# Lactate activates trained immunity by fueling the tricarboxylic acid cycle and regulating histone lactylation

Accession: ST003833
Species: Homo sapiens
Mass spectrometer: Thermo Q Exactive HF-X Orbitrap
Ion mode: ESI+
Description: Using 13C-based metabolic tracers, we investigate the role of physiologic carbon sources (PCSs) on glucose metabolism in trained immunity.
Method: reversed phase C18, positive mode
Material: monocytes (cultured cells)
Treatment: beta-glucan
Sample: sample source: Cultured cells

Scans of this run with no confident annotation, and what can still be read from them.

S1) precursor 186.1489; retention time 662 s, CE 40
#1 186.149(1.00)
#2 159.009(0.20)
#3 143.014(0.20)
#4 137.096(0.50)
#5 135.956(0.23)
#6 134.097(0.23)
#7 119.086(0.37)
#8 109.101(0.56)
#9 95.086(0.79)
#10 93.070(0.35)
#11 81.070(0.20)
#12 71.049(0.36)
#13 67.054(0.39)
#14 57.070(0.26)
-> Ion C10H20NO2+, likely [M+H]+ of C10H19NO2; structure open. (p = 0.76).
Chance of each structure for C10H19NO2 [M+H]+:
  methyl 2-[1-(aminomethyl)cyclohexyl]acetate, COC(=O)CC1(CN)CCCCC1, p=0.26
  Atagabalin, CC1CC(CN)(CC(=O)O)CC1C, p=0.06
  none of these, p=0.68
Peak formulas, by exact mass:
  m/z 57.070 C4H9+
  m/z 67.054 C5H7+
  m/z 71.049 C4H7O+
  m/z 81.070 C6H9+
  m/z 93.070 C7H9+ loss of C3H11NO2
  m/z 95.086 C7H11+ loss of C3H9NO2
  m/z 109.101 C8H13+ loss of C2H7NO2
  m/z 119.086 C9H11+ loss of CH9NO2
  m/z 134.097 C9H12N+ loss of CH8O2
  m/z 137.096 C9H13O+ loss of CH7NO
  m/z 186.149 C10H20NO2+ (precursor)

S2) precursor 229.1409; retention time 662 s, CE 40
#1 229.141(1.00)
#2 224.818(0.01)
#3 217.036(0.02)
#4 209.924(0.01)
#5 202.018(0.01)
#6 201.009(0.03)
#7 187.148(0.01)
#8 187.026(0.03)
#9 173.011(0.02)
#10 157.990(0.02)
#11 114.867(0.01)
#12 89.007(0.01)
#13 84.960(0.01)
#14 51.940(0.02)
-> Ion formula C10H22NaO4+; adduct and structure open. This ion alone may not settle the call.

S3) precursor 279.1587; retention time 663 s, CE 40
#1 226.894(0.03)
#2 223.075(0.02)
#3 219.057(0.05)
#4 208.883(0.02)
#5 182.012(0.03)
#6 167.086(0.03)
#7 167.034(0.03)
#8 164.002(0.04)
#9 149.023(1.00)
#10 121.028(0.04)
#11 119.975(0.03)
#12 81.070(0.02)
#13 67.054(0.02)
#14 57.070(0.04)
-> [M+H]+ of C16H22O4; probably Dibutyl phthalate, CCCCOC(=O)c1ccccc1C(=O)OCCCC or a near isomer. Likely class: Benzene and substituted derivatives. (p = 0.79).
Chance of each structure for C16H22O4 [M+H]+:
  Dibutyl phthalate, CCCCOC(=O)c1ccccc1C(=O)OCCCC, p=0.79
  Diisobutyl phthalate, CC(C)COC(=O)c1ccccc1C(=O)OCC(C)C, p=0.06
  none of these, p=0.15
Peak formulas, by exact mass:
  m/z 57.070 C4H9+
  m/z 149.023 C8H5O3+

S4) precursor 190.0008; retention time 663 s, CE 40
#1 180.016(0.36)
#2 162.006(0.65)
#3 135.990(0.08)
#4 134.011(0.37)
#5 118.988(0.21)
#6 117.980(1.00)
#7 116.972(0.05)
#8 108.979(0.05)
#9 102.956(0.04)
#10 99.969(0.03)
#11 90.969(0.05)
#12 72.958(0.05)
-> Likely nickel adduct ion: NiC5H10NO3+. (p = 0.84)

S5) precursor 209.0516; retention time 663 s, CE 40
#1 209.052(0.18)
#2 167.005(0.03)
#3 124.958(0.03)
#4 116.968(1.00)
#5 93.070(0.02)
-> Reads as inorganic or metal-containing ion. (p = 0.80)

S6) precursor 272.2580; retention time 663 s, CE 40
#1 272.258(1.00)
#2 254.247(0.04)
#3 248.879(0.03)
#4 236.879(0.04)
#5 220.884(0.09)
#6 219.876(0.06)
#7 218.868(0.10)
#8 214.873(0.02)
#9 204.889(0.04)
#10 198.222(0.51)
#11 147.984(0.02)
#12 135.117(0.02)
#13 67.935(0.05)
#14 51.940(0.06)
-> Ion C16H34NO2+, likely [M+H]+ of C16H33NO2; structure open. (p = 0.88).
Chance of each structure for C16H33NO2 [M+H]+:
  3-(dodecylamino)-2-methylpropanoic acid, CCCCCCCCCCCCNCC(C)C(=O)O, p=0.10
  none of these, p=0.90
Peak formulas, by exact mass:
  m/z 135.117 C10H15+
  m/z 198.222 C13H28N+ loss of C3H6O2
  m/z 254.247 C16H32NO+ loss of H2O
  m/z 272.258 C16H34NO2+ (precursor)

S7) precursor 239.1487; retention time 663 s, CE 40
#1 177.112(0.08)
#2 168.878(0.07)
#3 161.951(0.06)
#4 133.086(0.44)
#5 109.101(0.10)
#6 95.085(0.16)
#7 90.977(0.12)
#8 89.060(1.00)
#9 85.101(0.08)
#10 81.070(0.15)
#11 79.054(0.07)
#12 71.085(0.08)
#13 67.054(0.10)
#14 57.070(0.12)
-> [M+H]+ of C10H22O6; probably pentaethylene glycol, OCCOCCOCCOCCOCCO or a near isomer. Likely class: Organooxygen compounds. (p = 0.80).
Chance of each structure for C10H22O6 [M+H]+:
  pentaethylene glycol, OCCOCCOCCOCCOCCO, p=0.43
  none of these, p=0.57
Peak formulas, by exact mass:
  m/z 57.070 C4H9+
  m/z 67.054 C5H7+
  m/z 71.085 C5H11+
  m/z 79.054 C6H7+
  m/z 81.070 C6H9+
  m/z 85.101 C6H13+
  m/z 89.060 C4H9O2+
  m/z 95.085 C7H11+
  m/z 109.101 C8H13+
  m/z 133.086 C6H13O3+
  m/z 177.112 C8H17O4+ loss of C2H6O2

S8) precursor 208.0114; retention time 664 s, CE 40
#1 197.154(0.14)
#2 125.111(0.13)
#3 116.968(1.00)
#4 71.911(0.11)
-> Reads as inorganic or metal-containing ion. (p = 0.65)

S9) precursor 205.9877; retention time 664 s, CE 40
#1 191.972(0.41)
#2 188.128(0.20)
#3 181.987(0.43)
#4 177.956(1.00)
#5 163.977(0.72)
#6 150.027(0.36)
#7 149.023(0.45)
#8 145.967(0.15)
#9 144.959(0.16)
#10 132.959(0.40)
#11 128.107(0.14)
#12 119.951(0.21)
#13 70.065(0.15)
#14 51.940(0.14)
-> Reads as inorganic or metal-containing ion. (p = 0.80)

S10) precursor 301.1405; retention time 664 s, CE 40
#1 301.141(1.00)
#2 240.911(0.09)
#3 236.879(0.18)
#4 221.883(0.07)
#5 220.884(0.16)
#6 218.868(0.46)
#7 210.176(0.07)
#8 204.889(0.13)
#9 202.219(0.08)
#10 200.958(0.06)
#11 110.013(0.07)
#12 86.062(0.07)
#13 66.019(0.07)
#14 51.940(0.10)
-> Ion formula C16H22NaO4+; adduct and structure open. This ion alone may not settle the call. Much of the strong signal is not assigned to this ion.

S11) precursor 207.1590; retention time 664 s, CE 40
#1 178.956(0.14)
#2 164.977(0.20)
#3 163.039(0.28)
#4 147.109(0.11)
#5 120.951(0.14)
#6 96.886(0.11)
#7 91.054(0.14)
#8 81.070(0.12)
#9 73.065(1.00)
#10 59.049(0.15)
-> Ion C10H23O4+, likely [M+H]+ of C10H22O4; structure open. Likely class: Organooxygen compounds. (p = 0.84).
Chance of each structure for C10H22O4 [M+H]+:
  COCC(C)OCC(C)OCC(C)O, p=0.15
  2-[2-(2-methoxypropoxy)propoxy]propan-1-ol, COC(C)COC(C)COC(C)CO, p=0.06
  none of these, p=0.79
Peak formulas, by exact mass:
  m/z 59.049 C3H7O+
  m/z 73.065 C4H9O+
  m/z 81.070 C6H9+
  m/z 91.054 C7H7+

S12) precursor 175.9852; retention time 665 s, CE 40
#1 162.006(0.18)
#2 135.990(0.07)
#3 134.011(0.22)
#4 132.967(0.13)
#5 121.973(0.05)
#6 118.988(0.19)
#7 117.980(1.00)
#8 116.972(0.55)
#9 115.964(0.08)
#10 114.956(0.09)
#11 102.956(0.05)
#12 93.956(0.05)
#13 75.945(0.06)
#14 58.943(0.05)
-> Reads as inorganic or metal-containing ion. (p = 0.80)

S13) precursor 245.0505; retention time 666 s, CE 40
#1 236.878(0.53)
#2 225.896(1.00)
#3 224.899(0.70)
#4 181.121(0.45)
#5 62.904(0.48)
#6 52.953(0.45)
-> Reads as inorganic or metal-containing ion. (p = 0.65)

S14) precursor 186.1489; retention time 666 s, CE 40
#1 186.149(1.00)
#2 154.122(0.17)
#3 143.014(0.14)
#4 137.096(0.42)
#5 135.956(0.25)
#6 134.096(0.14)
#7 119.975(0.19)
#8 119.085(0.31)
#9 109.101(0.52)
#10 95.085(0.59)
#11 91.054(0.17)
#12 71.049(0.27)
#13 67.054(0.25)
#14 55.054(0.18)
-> Ion C10H20NO2+, likely [M+H]+ of C10H19NO2; structure open. (p = 0.77).
Chance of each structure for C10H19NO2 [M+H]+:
  methyl 2-[1-(aminomethyl)cyclohexyl]acetate, COC(=O)CC1(CN)CCCCC1, p=0.26
  Atagabalin, CC1CC(CN)(CC(=O)O)CC1C, p=0.06
  none of these, p=0.68
Peak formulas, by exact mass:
  m/z 55.054 C4H7+
  m/z 67.054 C5H7+
  m/z 71.049 C4H7O+
  m/z 91.054 C7H7+ loss of C3H13NO2
  m/z 95.085 C7H11+ loss of C3H9NO2
  m/z 109.101 C8H13+ loss of C2H7NO2
  m/z 119.085 C9H11+ loss of CH9NO2
  m/z 134.096 C9H12N+ loss of CH8O2
  m/z 137.096 C9H13O+ loss of CH7NO
  m/z 154.122 C9H16NO+ loss of CH4O
  m/z 186.149 C10H20NO2+ (precursor)

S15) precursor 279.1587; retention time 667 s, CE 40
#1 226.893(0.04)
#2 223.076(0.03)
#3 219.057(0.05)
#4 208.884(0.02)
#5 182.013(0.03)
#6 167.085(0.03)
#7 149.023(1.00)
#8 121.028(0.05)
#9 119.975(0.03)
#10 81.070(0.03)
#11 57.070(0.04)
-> [M+H]+ of C16H22O4; probably Dibutyl phthalate, CCCCOC(=O)c1ccccc1C(=O)OCCCC or a near isomer. Likely class: Benzene and substituted derivatives. (p = 0.80).
Chance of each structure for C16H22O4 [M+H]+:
  Dibutyl phthalate, CCCCOC(=O)c1ccccc1C(=O)OCCCC, p=0.80
  Diisobutyl phthalate, CC(C)COC(=O)c1ccccc1C(=O)OCC(C)C, p=0.06
  none of these, p=0.14
Peak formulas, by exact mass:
  m/z 121.028 C7H5O2+
  m/z 149.023 C8H5O3+

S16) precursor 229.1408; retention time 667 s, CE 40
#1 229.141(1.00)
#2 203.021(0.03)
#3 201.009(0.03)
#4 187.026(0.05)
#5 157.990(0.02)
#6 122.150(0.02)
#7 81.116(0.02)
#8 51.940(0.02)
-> Ion formula C10H22NaO4+; adduct and structure open. This ion alone may not settle the call.

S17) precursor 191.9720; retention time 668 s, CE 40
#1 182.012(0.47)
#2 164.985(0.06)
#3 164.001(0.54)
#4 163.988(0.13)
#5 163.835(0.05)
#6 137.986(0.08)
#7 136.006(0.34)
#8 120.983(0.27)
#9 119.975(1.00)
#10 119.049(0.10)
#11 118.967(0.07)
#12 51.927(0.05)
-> Reads as metal adduct ion. (p = 0.52)

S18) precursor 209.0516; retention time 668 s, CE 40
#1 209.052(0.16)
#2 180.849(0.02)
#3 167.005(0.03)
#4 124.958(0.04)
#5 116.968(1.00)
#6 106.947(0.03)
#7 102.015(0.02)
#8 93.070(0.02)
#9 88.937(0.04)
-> Reads as inorganic or metal-containing ion. (p = 0.80)

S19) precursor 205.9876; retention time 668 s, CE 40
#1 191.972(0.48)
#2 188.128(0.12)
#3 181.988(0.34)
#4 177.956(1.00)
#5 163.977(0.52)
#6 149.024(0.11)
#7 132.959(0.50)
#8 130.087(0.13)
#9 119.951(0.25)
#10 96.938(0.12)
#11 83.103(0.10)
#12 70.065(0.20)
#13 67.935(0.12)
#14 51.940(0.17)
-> Reads as inorganic or metal-containing ion. (p = 0.80)

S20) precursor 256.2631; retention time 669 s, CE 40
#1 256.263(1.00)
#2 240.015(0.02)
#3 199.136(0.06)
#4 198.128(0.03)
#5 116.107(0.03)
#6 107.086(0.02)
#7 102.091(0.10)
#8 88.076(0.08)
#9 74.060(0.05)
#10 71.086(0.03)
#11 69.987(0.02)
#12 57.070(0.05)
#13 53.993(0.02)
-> Tentatively Palmitamide, CCCCCCCCCCCCCCCC(N)=O or a related isomer (C16H33NO, [M+H]+). (p = 0.56).
Chance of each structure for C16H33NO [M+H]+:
  Palmitamide, CCCCCCCCCCCCCCCC(N)=O, p=0.34
  none of these, p=0.66
Peak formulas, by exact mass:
  m/z 57.070 C4H9+
  m/z 71.086 C5H11+
  m/z 74.060 C3H8NO+
  m/z 88.076 C4H10NO+
  m/z 102.091 C5H12NO+
  m/z 107.086 C8H11+
  m/z 116.107 C6H14NO+
  m/z 256.263 C16H34NO+ (precursor)

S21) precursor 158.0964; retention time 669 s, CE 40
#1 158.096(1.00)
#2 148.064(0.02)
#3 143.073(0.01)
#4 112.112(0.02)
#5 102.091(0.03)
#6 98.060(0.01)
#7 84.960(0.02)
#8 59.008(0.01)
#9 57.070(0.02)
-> Ion formula probably C11H12N+. The call may need more than this one scan.

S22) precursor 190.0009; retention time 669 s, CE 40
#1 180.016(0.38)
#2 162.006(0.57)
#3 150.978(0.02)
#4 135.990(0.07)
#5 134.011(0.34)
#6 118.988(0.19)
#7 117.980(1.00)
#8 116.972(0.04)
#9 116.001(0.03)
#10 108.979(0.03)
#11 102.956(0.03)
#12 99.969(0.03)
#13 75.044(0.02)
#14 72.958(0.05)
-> Likely nickel adduct ion: NiC5H10NO3+. (p = 0.84)

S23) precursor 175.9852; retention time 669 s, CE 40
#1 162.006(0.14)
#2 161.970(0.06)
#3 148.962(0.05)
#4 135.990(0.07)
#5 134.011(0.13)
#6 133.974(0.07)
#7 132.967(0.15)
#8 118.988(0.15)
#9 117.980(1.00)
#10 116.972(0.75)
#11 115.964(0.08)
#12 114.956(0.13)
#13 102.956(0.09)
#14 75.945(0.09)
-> Reads as inorganic or metal-containing ion. (p = 0.80)

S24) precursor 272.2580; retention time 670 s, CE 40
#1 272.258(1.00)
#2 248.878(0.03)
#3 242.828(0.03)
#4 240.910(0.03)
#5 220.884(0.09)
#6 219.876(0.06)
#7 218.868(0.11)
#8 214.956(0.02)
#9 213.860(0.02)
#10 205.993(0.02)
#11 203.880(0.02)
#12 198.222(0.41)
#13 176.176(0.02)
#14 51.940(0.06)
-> Ion C16H34NO2+, likely [M+H]+ of C16H33NO2; structure open. (p = 0.86).
Chance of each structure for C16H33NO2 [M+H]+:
  3-(dodecylamino)-2-methylpropanoic acid, CCCCCCCCCCCCNCC(C)C(=O)O, p=0.10
  none of these, p=0.90
Peak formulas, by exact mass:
  m/z 198.222 C13H28N+ loss of C3H6O2
  m/z 272.258 C16H34NO2+ (precursor)

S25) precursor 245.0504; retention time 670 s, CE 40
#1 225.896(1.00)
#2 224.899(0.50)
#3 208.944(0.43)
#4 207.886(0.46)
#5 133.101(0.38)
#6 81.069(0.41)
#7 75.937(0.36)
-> Reads as inorganic or metal-containing ion. (p = 0.65)

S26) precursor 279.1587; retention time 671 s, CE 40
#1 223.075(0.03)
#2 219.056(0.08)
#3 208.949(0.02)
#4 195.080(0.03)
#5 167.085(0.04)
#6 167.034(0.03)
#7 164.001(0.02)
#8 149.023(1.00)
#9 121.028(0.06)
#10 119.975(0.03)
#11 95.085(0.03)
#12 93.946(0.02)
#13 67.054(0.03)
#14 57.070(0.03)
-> Ion C16H23O4+, likely [M+H]+ of C16H22O4; structure open. (p = 0.84).
Chance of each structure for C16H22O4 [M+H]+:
  Diisobutyl phthalate, CC(C)COC(=O)c1ccccc1C(=O)OCC(C)C, p=0.14
  Octyl hydrogen phthalate, CCCCCCCCOC(=O)c1ccccc1C(=O)O, p=0.12
  Dibutyl phthalate, CCCCOC(=O)c1ccccc1C(=O)OCCCC, p=0.10
  Butyl isobutyl phthalate, CCCCOC(=O)c1ccccc1C(=O)OCC(C)C, p=0.05
  CC(C)COC(=O)c1ccccc1C(=O)OC(C)(C)C, p=0.03
  none of these, p=0.56
Peak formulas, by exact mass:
  m/z 121.028 C7H5O2+
  m/z 149.023 C8H5O3+
  m/z 167.085 C13H11+

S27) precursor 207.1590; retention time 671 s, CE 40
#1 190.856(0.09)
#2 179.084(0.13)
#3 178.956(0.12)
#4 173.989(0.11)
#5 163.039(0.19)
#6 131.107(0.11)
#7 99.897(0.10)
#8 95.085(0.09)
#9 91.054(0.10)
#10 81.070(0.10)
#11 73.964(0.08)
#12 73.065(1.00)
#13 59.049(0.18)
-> Ion C10H23O4+, likely [M+H]+ of C10H22O4; structure open. Likely class: Organooxygen compounds. (p = 0.82).
Chance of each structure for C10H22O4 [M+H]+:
  COCC(C)OCC(C)OCC(C)O, p=0.14
  2-[2-(2-methoxypropoxy)propoxy]propan-1-ol, COC(C)COC(C)COC(C)CO, p=0.06
  none of these, p=0.80
Peak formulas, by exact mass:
  m/z 59.049 C3H7O+
  m/z 73.065 C4H9O+
  m/z 81.070 C6H9+
  m/z 91.054 C7H7+
  m/z 95.085 C7H11+
  m/z 131.107 C7H15O2+ loss of C3H8O2

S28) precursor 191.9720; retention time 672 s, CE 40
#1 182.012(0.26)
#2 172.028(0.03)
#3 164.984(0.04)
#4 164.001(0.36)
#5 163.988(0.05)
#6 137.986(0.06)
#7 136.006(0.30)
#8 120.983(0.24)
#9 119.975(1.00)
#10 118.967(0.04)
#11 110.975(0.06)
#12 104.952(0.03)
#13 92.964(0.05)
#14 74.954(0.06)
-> Reads as metal adduct ion. (p = 0.52)

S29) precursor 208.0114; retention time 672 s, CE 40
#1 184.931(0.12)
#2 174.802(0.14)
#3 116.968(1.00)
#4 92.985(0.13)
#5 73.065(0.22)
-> Reads as inorganic or metal-containing ion. (p = 0.65)
